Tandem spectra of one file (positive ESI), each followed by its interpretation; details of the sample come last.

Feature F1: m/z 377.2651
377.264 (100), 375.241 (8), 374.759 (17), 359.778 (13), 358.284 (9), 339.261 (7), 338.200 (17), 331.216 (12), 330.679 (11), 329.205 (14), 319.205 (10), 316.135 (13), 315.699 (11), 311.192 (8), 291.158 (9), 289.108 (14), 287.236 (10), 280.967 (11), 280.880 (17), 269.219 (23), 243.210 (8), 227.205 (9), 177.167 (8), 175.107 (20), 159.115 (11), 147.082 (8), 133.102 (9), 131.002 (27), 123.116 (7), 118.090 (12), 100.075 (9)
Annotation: Ion formula probably C21H38NaO4+. A better scan would help confirm this. Some main peaks are unassigned, so the spectrum may be mixed. tR 543 s.

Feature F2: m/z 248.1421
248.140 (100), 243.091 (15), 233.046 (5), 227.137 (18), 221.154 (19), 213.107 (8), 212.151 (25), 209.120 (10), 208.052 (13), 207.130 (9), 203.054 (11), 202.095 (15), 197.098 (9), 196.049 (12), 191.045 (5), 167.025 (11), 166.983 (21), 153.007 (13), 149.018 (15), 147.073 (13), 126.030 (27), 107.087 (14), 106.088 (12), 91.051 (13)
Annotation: Precursor loses H2O + NH3 to 213.107. Small ions: 106.088 C4H12NO2+. tR 547 s.

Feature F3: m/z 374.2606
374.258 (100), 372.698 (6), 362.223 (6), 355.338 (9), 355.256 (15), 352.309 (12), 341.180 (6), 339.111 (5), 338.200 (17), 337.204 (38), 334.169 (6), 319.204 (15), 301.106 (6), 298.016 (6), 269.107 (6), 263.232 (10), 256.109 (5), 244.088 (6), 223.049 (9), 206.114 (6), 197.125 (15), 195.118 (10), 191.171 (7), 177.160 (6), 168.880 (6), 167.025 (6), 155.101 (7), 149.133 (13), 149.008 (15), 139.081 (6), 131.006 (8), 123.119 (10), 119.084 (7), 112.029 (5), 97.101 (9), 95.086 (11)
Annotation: Small ions: 149.133 C11H17+, 97.101 C7H13+. tR 548 s.

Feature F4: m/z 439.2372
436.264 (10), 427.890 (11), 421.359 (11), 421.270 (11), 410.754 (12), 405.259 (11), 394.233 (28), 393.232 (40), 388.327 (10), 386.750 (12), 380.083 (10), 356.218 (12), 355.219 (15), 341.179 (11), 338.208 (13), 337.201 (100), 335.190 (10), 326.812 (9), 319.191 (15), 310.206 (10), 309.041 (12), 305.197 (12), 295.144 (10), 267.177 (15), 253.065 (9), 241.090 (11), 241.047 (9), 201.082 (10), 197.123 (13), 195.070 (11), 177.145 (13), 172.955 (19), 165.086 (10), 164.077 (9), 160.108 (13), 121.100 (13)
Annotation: Precursor loses CH2O2 to 393.232. Tentative formulas, best first: C21H35N4O4S+, score 0.09. tR 548 s.

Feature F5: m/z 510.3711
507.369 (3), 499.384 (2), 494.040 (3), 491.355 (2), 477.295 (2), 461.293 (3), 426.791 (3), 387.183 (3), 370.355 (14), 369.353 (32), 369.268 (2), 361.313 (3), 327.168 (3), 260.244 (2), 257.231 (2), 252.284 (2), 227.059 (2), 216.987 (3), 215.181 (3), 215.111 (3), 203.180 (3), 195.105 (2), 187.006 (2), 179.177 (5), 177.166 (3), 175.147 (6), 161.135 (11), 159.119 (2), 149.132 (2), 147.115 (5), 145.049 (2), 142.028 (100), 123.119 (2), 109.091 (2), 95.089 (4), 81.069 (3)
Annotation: [M+H]+ of C29H52NO4P; probably CC(C)CCCC(C)C1CCC2C3CC=C4CC(OP(=O)(O)OCCN)CCC4(C)C3CCC12C or a near isomer. Class: Steroids and steroid derivatives. tR 549 s.
Peaks: 147.115 C11H15+; 175.147 C13H19+; 369.353 C27H45+
Chance of each structure for C29H52NO4P [M+H]+: CC(C)CCCC(C)C1CCC2C3CC=C4CC(OP(=O)(O)OCCN)CCC4(C)C3CCC12C: 0.34; not listed: 0.66

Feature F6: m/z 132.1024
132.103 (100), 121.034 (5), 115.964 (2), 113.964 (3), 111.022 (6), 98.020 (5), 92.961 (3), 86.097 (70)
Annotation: Tentatively Leucine, CC(C)CC(N)C(=O)O or a related isomer (C6H13NO2, [M+H]+). A better scan would help confirm this. tR 553 s.
Peaks: 86.097 C5H12N+ (loss of CH2O2); 132.103 precursor
Chance of each structure for C6H13NO2 [M+H]+: Leucine, CC(C)CC(N)C(=O)O: 0.52; Isoleucine, CCC(C)C(N)C(=O)O: 0.06; not listed: 0.42

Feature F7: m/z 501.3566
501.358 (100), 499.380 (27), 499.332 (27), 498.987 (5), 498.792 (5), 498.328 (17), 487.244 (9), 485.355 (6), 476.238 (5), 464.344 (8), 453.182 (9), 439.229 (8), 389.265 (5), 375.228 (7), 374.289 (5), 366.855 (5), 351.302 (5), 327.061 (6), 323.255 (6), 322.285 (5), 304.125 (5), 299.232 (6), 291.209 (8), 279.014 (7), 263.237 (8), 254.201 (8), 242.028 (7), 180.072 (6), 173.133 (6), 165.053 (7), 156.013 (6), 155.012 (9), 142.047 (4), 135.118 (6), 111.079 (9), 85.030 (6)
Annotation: Small ions: 135.118 C10H15+, 85.030 C4H5O2+. tR 559 s.

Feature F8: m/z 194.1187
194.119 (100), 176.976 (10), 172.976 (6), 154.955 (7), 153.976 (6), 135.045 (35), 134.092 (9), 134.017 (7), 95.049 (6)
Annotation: Ion formula probably C11H16NO2+. tR 560 s.

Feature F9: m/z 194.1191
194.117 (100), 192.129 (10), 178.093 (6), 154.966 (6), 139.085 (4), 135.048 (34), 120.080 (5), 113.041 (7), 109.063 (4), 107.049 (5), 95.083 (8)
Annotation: Ion formula probably C11H16NO2+. tR 561 s.

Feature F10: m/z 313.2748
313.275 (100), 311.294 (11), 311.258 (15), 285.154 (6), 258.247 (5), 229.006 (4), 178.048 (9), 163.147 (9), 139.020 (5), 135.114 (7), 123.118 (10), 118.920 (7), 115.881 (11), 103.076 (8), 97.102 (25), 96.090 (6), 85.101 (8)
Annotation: Ion formula probably C19H37O3+. A better scan would help confirm this. tR 564 s.

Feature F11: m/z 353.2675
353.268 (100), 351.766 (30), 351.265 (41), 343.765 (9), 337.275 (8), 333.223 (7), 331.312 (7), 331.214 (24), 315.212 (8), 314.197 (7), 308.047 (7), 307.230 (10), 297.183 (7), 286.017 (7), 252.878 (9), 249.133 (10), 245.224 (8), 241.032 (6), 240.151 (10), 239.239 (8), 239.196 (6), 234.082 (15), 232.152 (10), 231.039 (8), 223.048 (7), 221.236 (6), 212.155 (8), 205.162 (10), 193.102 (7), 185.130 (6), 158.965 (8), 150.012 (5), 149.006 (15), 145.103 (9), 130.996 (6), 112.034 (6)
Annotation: Ion formula C19H38NaO4+; adduct and structure open. Another ion of the same compound would help confirm this. Some main peaks are unassigned, so the spectrum may be mixed. tR 564 s.

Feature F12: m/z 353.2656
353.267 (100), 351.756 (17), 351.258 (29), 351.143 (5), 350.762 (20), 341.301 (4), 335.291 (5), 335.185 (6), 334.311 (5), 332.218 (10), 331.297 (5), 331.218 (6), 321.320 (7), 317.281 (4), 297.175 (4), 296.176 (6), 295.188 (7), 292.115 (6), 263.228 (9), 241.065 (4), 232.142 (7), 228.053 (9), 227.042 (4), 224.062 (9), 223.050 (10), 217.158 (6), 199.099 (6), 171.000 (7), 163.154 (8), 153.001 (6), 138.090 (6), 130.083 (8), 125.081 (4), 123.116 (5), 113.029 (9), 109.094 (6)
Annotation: Ion formula C19H38NaO4+; adduct and structure open. Another ion of the same compound would help confirm this. tR 565 s.

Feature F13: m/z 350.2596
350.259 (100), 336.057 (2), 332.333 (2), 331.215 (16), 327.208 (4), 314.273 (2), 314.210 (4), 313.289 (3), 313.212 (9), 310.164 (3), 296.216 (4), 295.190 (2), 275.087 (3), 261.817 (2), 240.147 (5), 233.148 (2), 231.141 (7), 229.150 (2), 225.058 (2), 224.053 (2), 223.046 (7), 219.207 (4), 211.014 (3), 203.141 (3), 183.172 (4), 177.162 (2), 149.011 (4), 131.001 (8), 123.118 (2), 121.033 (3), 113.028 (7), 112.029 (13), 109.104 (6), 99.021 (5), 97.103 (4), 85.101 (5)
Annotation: Small ions: 123.118 C9H15+, 85.101 C6H13+. tR 566 s.

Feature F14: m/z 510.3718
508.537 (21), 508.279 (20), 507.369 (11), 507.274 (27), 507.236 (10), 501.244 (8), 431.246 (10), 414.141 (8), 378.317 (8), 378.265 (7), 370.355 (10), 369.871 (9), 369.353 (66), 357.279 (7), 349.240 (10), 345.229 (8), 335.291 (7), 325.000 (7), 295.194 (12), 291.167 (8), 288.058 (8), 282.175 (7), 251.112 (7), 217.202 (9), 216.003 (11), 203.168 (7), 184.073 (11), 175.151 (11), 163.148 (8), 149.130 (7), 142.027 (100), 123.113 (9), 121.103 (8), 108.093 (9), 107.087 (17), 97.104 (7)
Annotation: Ion formula probably C29H53NO4P+. A better scan would help confirm this. tR 570 s.
Peaks: 107.087 C8H11+; 121.103 C9H13+; 163.148 C12H19+; 184.073 C5H15NO4P+; 369.353 C27H45+

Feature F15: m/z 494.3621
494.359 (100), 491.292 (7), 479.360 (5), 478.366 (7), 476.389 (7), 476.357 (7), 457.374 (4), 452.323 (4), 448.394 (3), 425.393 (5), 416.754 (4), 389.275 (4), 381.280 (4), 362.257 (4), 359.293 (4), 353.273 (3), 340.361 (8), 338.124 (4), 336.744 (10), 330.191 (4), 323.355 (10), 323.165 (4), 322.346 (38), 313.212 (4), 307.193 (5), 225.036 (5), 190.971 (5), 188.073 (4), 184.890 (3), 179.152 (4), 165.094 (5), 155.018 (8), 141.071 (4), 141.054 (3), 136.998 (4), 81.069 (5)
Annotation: Ion formula C25H53NO6P+; adduct and structure open. A better scan would help confirm this. tR 570 s.

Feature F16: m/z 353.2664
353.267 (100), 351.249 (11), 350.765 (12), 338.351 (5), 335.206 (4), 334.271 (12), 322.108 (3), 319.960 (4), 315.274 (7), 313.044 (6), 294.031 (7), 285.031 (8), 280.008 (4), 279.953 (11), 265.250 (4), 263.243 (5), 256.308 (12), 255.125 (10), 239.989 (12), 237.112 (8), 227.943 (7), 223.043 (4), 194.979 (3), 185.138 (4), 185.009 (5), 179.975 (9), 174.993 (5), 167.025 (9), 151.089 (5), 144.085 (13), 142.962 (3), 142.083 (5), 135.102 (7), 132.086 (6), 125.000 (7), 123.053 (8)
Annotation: Ion formula C19H38NaO4+; adduct and structure open. Another ion of the same compound would help confirm this. tR 570 s.

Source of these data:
Source: Mus musculus
Mass spectrometer: maXis
Preparation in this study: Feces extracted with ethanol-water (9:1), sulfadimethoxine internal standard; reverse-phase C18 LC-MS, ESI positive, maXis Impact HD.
Genotype: Cd8a knockout
Health: FVB NASH driven HCC, CD8ko
Material: feces
Extract: ethanol-water (9:1)
Antibiotics: none
Treatment: high-fat diet
Time: 6 months
Method: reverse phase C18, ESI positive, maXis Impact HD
Strain: B6
Data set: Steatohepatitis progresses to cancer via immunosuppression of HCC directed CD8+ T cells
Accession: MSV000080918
